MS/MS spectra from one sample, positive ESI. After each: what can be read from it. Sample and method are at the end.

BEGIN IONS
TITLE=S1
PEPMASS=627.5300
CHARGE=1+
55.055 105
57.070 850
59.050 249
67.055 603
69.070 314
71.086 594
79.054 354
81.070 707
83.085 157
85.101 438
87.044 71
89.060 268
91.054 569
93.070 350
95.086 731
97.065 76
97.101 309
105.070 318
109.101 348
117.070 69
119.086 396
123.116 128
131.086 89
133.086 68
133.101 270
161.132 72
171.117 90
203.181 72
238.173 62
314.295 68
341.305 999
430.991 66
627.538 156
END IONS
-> Fragments with one fitting formula: 171.117 C13H15+, 161.132 C12H17+, 133.101 C10H13+, 133.086 C6H13O3+, 131.086 C10H11+, 123.116 C9H15+, 119.086 C9H11+, 117.070 C9H9+, 109.101 C8H13+, 105.070 C8H9+, 97.101 C7H13+, 97.065 C6H9O+, 95.086 C7H11+, 93.070 C7H9+, 91.054 C7H7+, 89.060 C4H9O2+, 87.044 C4H7O2+, 85.101 C6H13+, 83.085 C6H11+, 81.070 C6H9+, 79.054 C6H7+, 71.086 C5H11+, 69.070 C5H9+, 67.055 C5H7+, 59.050 C3H7O+, 57.070 C4H9+, 55.055 C4H7+. tR 427 s.

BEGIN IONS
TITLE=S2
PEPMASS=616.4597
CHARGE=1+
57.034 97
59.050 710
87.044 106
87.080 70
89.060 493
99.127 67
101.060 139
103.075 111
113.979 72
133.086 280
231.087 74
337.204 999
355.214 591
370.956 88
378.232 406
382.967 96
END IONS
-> Fragments with one fitting formula: 103.075 C5H11O2+, 101.060 C5H9O2+, 89.060 C4H9O2+, 87.044 C4H7O2+, 59.050 C3H7O+, 57.034 C3H5O+. tR 440 s.

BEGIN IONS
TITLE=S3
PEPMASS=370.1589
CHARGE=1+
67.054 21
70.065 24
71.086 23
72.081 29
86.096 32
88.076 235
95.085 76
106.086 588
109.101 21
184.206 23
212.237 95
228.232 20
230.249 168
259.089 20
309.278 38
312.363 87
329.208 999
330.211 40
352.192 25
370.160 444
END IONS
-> Fragments with one fitting formula: 106.086 C4H12NO2+, 95.085 C7H11+, 88.076 C4H10NO+. tR 439 s.

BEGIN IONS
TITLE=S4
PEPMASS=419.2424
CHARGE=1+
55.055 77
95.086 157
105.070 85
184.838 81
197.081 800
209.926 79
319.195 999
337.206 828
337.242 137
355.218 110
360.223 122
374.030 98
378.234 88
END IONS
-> Fragments with one fitting formula: 105.070 C8H9+, 95.086 C7H11+, 55.055 C4H7+. tR 403 s.

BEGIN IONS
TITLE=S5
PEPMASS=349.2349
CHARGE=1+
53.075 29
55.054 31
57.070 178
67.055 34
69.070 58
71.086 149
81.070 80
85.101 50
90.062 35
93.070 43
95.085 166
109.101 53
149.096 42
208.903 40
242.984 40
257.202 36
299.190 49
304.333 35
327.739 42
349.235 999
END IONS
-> Ion formula probably C19H34NaO4+. (p = 0.56). tR 444 s.
Fragment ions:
- 55.054 = C4H7+
- 57.070 = C4H9+
- 67.055 = C5H7+
- 69.070 = C5H9+
- 71.086 = C5H11+
- 81.070 = C6H9+
- 85.101 = C6H13+
- 93.070 = C7H9+
- 95.085 = C7H11+
- 109.101 = C8H13+
- 149.096 = C10H13O+
- 349.235 = C19H34NaO4+ precursor

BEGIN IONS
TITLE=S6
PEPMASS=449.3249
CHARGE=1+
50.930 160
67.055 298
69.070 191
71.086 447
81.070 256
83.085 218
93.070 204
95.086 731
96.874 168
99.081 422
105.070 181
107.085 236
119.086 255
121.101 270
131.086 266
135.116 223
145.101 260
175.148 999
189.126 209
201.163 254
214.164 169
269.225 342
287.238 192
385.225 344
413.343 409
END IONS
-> Fragments with one fitting formula: 145.101 C11H13+, 135.116 C10H15+, 131.086 C10H11+, 121.101 C9H13+, 119.086 C9H11+, 107.085 C8H11+, 105.070 C8H9+, 99.081 C6H11O+, 95.086 C7H11+, 93.070 C7H9+, 83.085 C6H11+, 81.070 C6H9+, 71.086 C5H11+, 69.070 C5H9+, 67.055 C5H7+. Ranked ion formulas (unconfirmed): C27H45O5+ (76% of fragment height). tR 450 s.

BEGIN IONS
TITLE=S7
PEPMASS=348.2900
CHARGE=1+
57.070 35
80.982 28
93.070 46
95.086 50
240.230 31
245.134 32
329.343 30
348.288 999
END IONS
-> Ion formula probably C22H38NO2+. (p = 0.90). tR 433 s.
Fragment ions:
- 57.070 = C4H9+
- 93.070 = C7H9+
- 95.086 = C7H11+
- 348.288 = C22H38NO2+ precursor

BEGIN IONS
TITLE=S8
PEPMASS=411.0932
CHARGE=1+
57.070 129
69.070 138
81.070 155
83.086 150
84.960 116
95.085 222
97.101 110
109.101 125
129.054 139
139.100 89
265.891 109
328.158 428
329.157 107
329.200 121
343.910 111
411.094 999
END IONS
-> Fragments with one fitting formula: 109.101 C8H13+, 97.101 C7H13+, 95.085 C7H11+, 83.086 C6H11+, 81.070 C6H9+, 69.070 C5H9+, 57.070 C4H9+. tR 410 s.

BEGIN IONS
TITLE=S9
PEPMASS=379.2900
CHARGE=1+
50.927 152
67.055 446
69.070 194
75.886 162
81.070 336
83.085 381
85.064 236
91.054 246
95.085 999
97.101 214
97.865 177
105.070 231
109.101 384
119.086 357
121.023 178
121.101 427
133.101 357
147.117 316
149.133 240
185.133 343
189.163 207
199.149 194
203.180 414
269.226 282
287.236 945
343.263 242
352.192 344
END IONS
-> Fragments with one fitting formula: 149.133 C11H17+, 147.117 C11H15+, 133.101 C10H13+, 121.101 C9H13+, 119.086 C9H11+, 109.101 C8H13+, 105.070 C8H9+, 97.101 C7H13+, 95.085 C7H11+, 91.054 C7H7+, 83.085 C6H11+, 81.070 C6H9+, 69.070 C5H9+, 67.055 C5H7+. tR 446 s.

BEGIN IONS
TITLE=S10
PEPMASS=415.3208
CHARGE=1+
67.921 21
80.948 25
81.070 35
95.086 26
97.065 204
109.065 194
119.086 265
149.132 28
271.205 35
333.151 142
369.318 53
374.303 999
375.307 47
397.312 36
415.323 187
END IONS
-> Ion formula probably C27H43O3+. Much of the strong signal is not assigned to this ion. tR 450 s.

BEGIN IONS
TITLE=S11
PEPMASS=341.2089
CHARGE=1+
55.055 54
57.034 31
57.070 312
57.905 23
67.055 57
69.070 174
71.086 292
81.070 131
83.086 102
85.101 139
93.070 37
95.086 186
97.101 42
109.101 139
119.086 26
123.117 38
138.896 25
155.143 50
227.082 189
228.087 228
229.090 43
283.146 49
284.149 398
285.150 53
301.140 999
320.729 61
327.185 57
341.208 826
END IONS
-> Fragments with one fitting formula: 109.101 C8H13+, 95.086 C7H11+, 85.101 C6H13+, 83.086 C6H11+, 81.070 C6H9+, 71.086 C5H11+, 69.070 C5H9+, 67.055 C5H7+, 57.070 C4H9+, 55.055 C4H7+. tR 406 s.

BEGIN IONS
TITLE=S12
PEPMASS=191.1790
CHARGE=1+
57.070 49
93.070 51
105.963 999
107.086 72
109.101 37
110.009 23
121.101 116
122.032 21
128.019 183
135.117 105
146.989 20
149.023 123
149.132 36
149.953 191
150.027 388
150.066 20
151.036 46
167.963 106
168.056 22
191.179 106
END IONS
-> Ion formula probably C14H23+. Much of the strong signal is not assigned to this ion. tR 408 s.

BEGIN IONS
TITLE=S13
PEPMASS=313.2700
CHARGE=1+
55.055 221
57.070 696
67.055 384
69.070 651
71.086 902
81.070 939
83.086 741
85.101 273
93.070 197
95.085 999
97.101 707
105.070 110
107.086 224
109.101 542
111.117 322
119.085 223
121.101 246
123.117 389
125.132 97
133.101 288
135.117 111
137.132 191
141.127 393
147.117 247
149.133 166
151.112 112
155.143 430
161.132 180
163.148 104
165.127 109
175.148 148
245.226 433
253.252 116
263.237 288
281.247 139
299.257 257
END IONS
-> Fragments with one fitting formula: 111.117 C8H15+, 109.101 C8H13+, 107.086 C8H11+, 105.070 C8H9+, 97.101 C7H13+, 95.085 C7H11+, 93.070 C7H9+, 85.101 C6H13+, 83.086 C6H11+, 81.070 C6H9+, 71.086 C5H11+, 69.070 C5H9+, 67.055 C5H7+, 57.070 C4H9+, 55.055 C4H7+. tR 415 s.

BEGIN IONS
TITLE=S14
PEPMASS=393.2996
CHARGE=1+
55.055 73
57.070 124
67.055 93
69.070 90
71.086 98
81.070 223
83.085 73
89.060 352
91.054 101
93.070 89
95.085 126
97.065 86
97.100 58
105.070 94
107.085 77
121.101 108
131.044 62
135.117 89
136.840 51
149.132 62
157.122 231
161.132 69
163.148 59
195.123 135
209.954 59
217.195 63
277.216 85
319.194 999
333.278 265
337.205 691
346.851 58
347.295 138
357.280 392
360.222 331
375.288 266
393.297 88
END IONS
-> Ion formula probably C24H41O4+. tR 448 s.

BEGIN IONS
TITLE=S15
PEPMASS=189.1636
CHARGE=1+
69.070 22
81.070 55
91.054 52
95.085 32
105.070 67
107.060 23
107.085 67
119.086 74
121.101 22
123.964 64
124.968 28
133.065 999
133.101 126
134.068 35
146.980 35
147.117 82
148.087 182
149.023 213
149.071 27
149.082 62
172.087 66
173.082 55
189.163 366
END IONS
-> The ion is C14H21+. A better scan would help confirm this. Much of the strong signal is not assigned to this ion. tR 442 s.

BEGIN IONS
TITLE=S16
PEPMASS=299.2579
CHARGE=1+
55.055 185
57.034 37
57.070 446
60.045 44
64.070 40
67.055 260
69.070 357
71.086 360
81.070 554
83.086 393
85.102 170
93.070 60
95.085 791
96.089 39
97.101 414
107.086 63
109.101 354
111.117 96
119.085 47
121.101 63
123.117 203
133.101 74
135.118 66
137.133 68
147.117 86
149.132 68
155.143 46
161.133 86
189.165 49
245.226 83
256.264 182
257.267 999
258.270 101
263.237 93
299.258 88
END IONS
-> The ion is C18H35O3+. (p = 1.00). tR 450 s.
Candidates, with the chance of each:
- FA 18:1+1O, CCCCCCCCC1OC1CCCCCCCC(=O)O as [M+H]+ (0.11)
- 6,7-dihydroxyoctadecanoic acid, CCCCCCCCCCCC(O)C(O)CCCCC(=O)O as [M+H-H2O]+ (0.04)
- 2,12-dihydroxyoctadecanoic acid, CCCCCCC(O)CCCCCCCCCC(O)C(=O)O as [M+H-H2O]+ (0.04)
- none of these (0.81)
Fragment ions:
- 55.055 = C4H7+
- 57.070 = C4H9+
- 67.055 = C5H7+
- 69.070 = C5H9+
- 71.086 = C5H11+
- 81.070 = C6H9+
- 83.086 = C6H11+
- 85.102 = C6H13+
- 93.070 = C7H9+
- 95.085 = C7H11+
- 97.101 = C7H13+
- 107.086 = C8H11+ (loss of C10H24O3)
- 109.101 = C8H13+ (loss of C10H22O3)
- 111.117 = C8H15+ (loss of C10H20O3)
- 119.085 = C9H11+ (loss of C9H24O3)
- 121.101 = C9H13+ (loss of C9H22O3)
- 123.117 = C9H15+ (loss of C9H20O3)
- 133.101 = C10H13+ (loss of C8H22O3)
- 135.118 = C10H15+ (loss of C8H20O3)
- 137.133 = C10H17+ (loss of C8H18O3)
- 147.117 = C11H15+ (loss of C7H20O3)
- 149.132 = C11H17+ (loss of C7H18O3)
- 155.143 = C10H19O+ (loss of C8H16O2)
- 161.133 = C12H17+ (loss of C6H18O3)
- 245.226 = C18H29+ (loss of 3 H2O)
- 263.237 = C18H31O+ (loss of 2 H2O)
- 299.258 = C18H35O3+ precursor

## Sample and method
Species: Mus musculus
Mass spectrometer: Q Exactive
Sample metadata: material: serum; health: healthy; method: C18 reverse phase, positive mode, Q Exactive; strain: C57BL/6N; treatment: control (no sleep deprivation); extract: methanol-water (4:1)
Data set: ONR Primary - plasma
Keywords: sleep, GNPS, plasma, metabolomics
Accession: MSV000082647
